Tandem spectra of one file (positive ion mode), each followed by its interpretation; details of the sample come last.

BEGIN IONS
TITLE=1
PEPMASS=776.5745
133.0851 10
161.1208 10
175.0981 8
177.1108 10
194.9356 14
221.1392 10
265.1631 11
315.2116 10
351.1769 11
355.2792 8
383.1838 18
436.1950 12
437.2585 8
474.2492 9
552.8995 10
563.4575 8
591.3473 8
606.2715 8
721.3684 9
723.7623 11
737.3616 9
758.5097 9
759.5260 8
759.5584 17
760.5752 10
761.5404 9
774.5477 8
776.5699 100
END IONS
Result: Tentative composition C38H82NO14+. A better scan would help confirm this. Retention 405 s.

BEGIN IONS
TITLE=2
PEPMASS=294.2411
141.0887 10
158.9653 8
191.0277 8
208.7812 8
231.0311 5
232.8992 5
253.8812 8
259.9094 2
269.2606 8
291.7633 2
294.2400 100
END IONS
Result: Tentative composition C16H33NNaO2+. This ion alone may not settle the call. Retention 298 s.

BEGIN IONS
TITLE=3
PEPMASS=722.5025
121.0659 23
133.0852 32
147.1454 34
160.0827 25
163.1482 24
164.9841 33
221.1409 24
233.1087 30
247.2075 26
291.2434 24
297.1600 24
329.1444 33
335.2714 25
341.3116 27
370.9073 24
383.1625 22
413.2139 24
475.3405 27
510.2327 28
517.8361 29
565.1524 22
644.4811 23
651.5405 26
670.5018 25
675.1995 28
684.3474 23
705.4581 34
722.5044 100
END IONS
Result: Tentative composition C37H72NO12+. A better scan would help confirm this. Much of the strong signal is not assigned to this ion. Retention 397 s.

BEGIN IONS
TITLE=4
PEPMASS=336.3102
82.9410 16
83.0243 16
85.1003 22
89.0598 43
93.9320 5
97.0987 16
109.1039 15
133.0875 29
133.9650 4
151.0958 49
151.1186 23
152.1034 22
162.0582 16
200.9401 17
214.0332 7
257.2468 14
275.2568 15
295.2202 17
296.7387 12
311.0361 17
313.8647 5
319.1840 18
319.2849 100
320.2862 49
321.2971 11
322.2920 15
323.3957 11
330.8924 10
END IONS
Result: Tentative composition C18H42NO4+. A better scan would help confirm this. Retention 413 s.

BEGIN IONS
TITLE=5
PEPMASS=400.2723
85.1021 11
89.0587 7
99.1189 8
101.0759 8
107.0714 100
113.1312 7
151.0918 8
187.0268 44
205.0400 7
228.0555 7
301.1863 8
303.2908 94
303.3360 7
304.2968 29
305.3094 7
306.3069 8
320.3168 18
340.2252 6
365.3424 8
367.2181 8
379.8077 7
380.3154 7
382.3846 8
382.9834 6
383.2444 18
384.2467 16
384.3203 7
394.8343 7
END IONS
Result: C18H42NO6S+; most likely C18H38O6S as [M+NH4]+. No structure assigned. Likely class: Organic sulfuric acids and derivatives. A better scan would help confirm this. (p = 0.78). Retention 419 s.
Candidates for C18H38O6S [M+NH4]+, with the chance of each: 2-(2-tetradecoxyethoxy)ethyl hydrogen sulfate, CCCCCCCCCCCCCCOCCOCCOS(=O)(=O)O, p=0.37 | other, p=0.63
Fragment ions: 383.2444: C18H39O6S+ | 303.2908: C18H39O3+ | 187.0268: C4H11O6S+ | 113.1312: C8H17+ | 107.0714: C4H11O3+ | 89.0587: C4H9O2+ | 85.1021: C6H13+

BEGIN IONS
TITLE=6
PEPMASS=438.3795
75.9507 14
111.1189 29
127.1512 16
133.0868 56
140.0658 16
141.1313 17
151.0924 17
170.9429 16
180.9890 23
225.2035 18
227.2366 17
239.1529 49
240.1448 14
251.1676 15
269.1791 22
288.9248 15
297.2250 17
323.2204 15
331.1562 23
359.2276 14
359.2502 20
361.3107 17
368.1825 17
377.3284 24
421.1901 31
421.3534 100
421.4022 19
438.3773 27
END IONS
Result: The ion is C23H52NO6+. A better scan would help confirm this. Much of the strong signal is not assigned to this ion. Retention 420 s.

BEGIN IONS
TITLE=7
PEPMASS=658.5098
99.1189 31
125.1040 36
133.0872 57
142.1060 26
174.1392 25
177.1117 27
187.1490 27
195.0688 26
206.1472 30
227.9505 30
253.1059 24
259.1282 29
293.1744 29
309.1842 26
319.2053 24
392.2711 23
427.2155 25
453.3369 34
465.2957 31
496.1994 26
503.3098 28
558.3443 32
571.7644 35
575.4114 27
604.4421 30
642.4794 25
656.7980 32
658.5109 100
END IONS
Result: Tentative composition C33H72NO11+. Much of the strong signal is not assigned to this ion. Retention 413 s.

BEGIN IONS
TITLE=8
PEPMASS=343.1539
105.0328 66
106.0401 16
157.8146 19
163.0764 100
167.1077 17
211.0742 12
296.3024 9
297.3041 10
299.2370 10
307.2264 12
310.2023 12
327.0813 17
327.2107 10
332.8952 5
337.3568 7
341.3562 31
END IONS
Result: [M+H]+ of C20H22O5; a weak lead is Di(propylene glycol) dibenzoate, CC(COCC(C)OC(=O)c1ccccc1)OC(=O)c1ccccc1 or something close to it. (p = 0.62). Retention 370 s.
Candidates for C20H22O5 [M+H]+, with the chance of each: Di(propylene glycol) dibenzoate, CC(COCC(C)OC(=O)c1ccccc1)OC(=O)c1ccccc1, p=0.43 | 2-(2-benzoyloxypropoxy)propyl benzoate, CC(COC(=O)c1ccccc1)OCC(C)OC(=O)c1ccccc1, p=0.16 | 3-(3-benzoyloxypropoxy)propyl benzoate, O=C(OCCCOCCCOC(=O)c1ccccc1)c1ccccc1, p=0.08 | other, p=0.33
Fragment ions: 211.0742: C14H11O2+ | 167.1077: C10H15O2+ | 163.0764: C10H11O2+ | 105.0328: C7H5O+

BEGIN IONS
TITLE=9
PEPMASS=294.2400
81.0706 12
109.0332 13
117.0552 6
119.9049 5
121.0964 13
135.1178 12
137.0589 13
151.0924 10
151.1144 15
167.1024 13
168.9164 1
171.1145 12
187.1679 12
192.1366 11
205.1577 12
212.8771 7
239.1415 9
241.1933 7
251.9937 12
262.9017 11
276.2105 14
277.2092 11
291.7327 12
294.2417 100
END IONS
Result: Tentative composition C16H33NNaO2+. This ion alone may not settle the call. Retention 300 s.

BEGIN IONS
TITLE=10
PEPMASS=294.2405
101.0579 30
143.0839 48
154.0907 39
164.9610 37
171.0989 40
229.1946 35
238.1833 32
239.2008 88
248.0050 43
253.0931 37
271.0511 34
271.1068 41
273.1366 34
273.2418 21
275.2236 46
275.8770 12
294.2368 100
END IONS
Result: Ranked ion formulas (unconfirmed): C18H32NO2+ 0.14. Retention 303 s.

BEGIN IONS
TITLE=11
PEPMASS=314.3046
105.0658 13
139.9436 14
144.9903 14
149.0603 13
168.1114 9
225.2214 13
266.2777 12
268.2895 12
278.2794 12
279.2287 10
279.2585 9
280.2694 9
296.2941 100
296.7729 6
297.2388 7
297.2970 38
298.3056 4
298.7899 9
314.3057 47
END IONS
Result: The ion is C19H40NO2+. A better scan would help confirm this. Retention 357 s.

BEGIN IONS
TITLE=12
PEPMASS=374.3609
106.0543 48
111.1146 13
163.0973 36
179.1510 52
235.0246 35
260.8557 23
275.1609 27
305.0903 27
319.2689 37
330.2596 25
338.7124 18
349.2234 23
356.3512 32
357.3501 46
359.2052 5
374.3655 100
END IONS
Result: Tentative composition C22H48NO3+. A better scan would help confirm this. Much of the strong signal is not assigned to this ion. Retention 399 s.

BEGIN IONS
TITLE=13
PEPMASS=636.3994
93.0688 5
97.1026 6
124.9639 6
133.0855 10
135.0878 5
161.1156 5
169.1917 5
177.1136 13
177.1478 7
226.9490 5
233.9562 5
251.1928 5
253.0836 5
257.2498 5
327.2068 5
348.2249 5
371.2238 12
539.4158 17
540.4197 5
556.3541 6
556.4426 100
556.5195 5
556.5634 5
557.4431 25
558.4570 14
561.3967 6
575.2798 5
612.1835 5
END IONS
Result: Tentative composition C28H62NO12S+. A better scan would help confirm this. Retention 390 s.

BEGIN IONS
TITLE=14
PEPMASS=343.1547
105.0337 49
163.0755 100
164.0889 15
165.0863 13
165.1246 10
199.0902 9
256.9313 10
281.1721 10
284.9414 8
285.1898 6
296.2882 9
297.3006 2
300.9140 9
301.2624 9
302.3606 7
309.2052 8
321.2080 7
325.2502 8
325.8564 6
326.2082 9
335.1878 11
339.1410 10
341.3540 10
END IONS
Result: Tentatively Di(propylene glycol) dibenzoate, CC(COCC(C)OC(=O)c1ccccc1)OC(=O)c1ccccc1 (C20H22O5, [M+H]+). (p = 0.65). Retention 368 s.
Candidates for C20H22O5 [M+H]+, with the chance of each: Di(propylene glycol) dibenzoate, CC(COCC(C)OC(=O)c1ccccc1)OC(=O)c1ccccc1, p=0.65 | 3-(3-benzoyloxypropoxy)propyl benzoate, O=C(OCCCOCCCOC(=O)c1ccccc1)c1ccccc1, p=0.04 | 2-(2-benzoyloxypropoxy)propyl benzoate, CC(COC(=O)c1ccccc1)OCC(C)OC(=O)c1ccccc1, p=0.03 | other, p=0.28
Fragment ions: 163.0755: C10H11O2+ | 105.0337: C7H5O+

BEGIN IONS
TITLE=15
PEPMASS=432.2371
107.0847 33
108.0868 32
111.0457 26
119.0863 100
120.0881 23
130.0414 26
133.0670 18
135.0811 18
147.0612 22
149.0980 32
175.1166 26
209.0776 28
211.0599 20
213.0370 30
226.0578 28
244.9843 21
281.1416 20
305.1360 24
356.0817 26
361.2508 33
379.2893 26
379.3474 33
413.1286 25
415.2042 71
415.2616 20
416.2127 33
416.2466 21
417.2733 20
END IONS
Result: The ion is C24H34NO6+. A better scan would help confirm this. Much of the strong signal is not assigned to this ion. Retention 325 s.

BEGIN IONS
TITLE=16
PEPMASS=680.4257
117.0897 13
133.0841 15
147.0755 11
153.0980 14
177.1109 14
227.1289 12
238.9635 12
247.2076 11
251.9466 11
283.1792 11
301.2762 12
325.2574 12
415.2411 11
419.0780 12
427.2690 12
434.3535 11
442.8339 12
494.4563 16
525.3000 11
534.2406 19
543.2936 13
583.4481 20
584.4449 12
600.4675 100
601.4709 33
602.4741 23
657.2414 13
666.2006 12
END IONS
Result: Losses from the precursor: SO3 to 600.4675. Small ions: 147.0755 C5H11N2O3+. Retention 392 s.

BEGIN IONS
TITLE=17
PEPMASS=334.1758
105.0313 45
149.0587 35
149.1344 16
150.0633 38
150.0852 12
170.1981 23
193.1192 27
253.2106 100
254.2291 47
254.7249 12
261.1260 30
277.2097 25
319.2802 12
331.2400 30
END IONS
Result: Tentative composition C17H24N3O4+. This spectrum alone may not be enough to confirm it. Much of the strong signal is not assigned to this ion. Retention 363 s.

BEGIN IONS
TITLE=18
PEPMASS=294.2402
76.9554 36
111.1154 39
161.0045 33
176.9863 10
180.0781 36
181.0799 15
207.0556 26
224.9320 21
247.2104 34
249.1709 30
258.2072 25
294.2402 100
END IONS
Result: Tentative composition C16H33NNaO2+. This ion alone may not settle the call. Much of the strong signal is not assigned to this ion. Retention 304 s.

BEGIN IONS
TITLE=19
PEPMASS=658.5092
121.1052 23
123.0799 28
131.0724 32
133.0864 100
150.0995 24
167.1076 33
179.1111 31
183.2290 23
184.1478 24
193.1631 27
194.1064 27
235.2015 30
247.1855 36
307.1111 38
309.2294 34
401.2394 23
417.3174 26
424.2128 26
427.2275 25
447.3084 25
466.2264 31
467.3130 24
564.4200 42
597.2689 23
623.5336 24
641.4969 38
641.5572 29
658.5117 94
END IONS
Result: Tentative composition C33H72NO11+. A better scan would help confirm this. Retention 419 s.

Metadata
Sample origin: Homo sapiens
MS platform: maXis
Time: week 9
Treatment: personal products resumed
Material: skin swab, Foot
Method: C18 positive ESI, maXis Q-TOF
Clinical group: healthy
Title: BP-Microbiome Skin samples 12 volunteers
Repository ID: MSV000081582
